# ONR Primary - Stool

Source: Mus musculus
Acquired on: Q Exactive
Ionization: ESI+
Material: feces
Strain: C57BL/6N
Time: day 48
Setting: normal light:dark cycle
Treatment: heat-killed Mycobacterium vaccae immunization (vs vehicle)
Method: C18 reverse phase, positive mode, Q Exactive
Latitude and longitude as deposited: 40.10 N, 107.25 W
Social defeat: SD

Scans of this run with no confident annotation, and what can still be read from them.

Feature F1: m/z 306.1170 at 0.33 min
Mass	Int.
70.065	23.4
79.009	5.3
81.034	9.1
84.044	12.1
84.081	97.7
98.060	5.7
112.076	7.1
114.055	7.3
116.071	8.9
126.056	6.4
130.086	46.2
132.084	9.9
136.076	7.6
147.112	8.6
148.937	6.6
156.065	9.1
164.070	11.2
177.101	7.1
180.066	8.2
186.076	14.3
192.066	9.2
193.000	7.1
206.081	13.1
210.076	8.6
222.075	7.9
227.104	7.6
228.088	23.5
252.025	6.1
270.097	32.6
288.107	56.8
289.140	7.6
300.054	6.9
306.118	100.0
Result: Formula candidates: C12H20NO8+ (80% of fragment height). Under C12H20NO8+: fragment formulas: 288.107 C12H18NO7+, 270.097 C12H16NO6+, 210.076 C10H12NO4+, 206.081 C11H12NO3+, 192.066 C10H10NO3+, 186.076 C8H12NO4+, 180.066 C9H10NO3+, 164.070 C9H10NO2+, 156.065 C7H10NO3+, 136.076 C8H10NO+, 130.086 C6H12NO2+, 126.056 C6H8NO2+, 116.071 C5H10NO2+, 114.055 C5H8NO2+, 112.076 C6H10NO+, 98.060 C5H8NO+, 84.081 C5H10N+, 84.044 C4H6NO+, 81.034 C5H5O+, 70.065 C4H8N+. Mass differences fit H2O to 288.107, 2 H2O to 270.097, C6H8O6 to 130.086.

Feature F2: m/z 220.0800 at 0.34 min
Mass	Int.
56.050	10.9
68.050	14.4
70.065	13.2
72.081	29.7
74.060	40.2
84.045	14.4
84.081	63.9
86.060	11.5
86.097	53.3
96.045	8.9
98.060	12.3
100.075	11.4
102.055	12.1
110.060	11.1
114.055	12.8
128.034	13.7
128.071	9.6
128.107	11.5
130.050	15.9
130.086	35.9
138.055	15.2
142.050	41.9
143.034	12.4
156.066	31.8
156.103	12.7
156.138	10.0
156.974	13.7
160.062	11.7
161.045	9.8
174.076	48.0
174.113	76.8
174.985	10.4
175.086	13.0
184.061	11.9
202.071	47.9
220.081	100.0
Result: Mass differences fit H2O to 202.071. By mass alone: 174.076 C7H12NO4+, 161.045 C6H9O5+, 156.066 C7H10NO3+, 143.034 C6H7O4+, 142.050 C6H8NO3+, 130.086 C6H12NO2+, 130.050 C5H8NO3+, 128.071 C6H10NO2+, 128.034 C5H6NO3+, 114.055 C5H8NO2+, 110.060 C6H8NO+, 102.055 C4H8NO2+, 96.045 C5H6NO+, 86.097 C5H12N+, 86.060 C4H8NO+, 84.081 C5H10N+, 84.045 C4H6NO+, 74.060 C3H8NO+, 72.081 C4H10N+, 70.065 C4H8N+, 68.050 C4H6N+, 56.050 C3H6N+. Often a marker: 86.097 (leucine or isoleucine immonium), 84.081 (lysine or pipecolate immonium), 84.045 (glutamate or glutamine fragment); isomers are possible.

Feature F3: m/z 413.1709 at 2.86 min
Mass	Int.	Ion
72.081	59.5	C4H10N+
86.012	4.5
123.044	4.9	C7H7O2+
143.852	5.3
156.853	5.0
163.039	39.2	C9H7O3+
232.097	100.0	C13H14NO3+
234.113	24.8	C13H16NO3+
236.127	6.8
249.123	33.0	C13H17N2O3+
251.139	58.0	C13H19N2O3+
395.290	7.5
413.169	42.5	precursor
Result: Tentative composition C22H25N2O6+. Estimated probability 0.51.
Chance of each structure for C22H24N2O6 [M+H]+: Dicaffeoylputrescine, O=C(C=Cc1ccc(O)c(O)c1)NCCCCNC(=O)C=Cc1ccc(O)c(O)c1 38%; none of these 62%

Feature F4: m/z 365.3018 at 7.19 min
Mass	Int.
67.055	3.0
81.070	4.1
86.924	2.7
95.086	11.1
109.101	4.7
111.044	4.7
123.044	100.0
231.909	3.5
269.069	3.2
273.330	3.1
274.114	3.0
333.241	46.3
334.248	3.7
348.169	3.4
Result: By mass alone: 123.044 C7H7O2+, 95.086 C7H11+.

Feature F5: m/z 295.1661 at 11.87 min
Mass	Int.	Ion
61.005	6.1
90.976	7.8
107.061	12.0	C6H7N2+
110.008	6.3
148.087	7.1	C8H10N3+
186.032	7.1
213.114	30.2	C12H13N4+ (loss of C4H6N2)
218.869	25.0
231.900	9.3
237.113	12.2	C14H13N4+ (loss of C2H6N2)
243.901	7.2
254.140	37.2	C14H16N5+ (loss of C2H3N)
295.166	100.0	precursor
Result: Tentative composition C16H19N6+. Estimated probability 0.71.
